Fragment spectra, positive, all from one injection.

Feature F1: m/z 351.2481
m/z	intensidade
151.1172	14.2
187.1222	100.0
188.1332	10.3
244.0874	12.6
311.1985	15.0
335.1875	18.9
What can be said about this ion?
Ion C20H32N4Na+, likely [2M+Na]+ of C10H16N2; structure open. This ion alone may not settle the call. tR 259 s.

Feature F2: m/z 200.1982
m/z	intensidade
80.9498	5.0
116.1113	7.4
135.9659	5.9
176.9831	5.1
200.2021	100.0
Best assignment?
Tentative composition C12H26NO+. This scan alone may not settle the call. tR 335 s.

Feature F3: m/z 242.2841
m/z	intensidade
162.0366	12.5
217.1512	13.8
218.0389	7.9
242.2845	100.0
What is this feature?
Ion formula C16H36N+; adduct and structure open. tR 359 s.

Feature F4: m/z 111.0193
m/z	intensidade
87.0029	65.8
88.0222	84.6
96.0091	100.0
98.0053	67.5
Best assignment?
Tentative composition C4H3N2O2+. tR 389 s.

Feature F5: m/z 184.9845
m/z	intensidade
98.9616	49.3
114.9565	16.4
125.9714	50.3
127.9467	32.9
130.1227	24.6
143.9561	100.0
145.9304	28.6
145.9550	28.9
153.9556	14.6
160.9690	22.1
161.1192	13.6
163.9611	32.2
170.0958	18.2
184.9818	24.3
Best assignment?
Likely inorganic or metal-containing ion. This scan alone may not settle the call. tR 400 s.

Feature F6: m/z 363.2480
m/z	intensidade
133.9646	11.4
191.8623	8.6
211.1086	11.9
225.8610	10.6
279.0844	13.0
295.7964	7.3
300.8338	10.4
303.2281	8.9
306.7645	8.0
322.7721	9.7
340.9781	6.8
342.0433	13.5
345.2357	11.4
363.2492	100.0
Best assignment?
Neutral losses: H2O to 345.2357, C2H4O2 to 303.2281. No confident formula. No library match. tR 411 s.

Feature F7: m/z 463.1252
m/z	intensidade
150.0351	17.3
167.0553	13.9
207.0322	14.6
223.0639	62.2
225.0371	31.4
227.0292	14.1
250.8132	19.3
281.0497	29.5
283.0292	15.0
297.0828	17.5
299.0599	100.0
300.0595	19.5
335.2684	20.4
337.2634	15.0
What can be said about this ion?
No confident formula. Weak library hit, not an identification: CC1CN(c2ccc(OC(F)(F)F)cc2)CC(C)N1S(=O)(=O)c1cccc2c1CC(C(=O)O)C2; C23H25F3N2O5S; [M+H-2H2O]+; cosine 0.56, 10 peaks. tR 425 s.

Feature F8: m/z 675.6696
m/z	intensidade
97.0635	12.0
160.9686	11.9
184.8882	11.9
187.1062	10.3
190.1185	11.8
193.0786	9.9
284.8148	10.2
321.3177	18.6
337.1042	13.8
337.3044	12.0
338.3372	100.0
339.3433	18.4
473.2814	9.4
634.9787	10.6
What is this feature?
Tentative composition C44H87N2O2+. This scan alone may not settle the call. Much of the strong signal is not assigned to this ion. tR 504 s.

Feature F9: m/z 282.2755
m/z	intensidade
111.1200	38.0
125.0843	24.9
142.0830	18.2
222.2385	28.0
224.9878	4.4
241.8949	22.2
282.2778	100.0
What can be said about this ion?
Tentative composition C18H36NO+. This scan alone may not settle the call. tR 542 s.

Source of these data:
Mass spectrometer: maXis
Run type: blank
Project: skin swabs
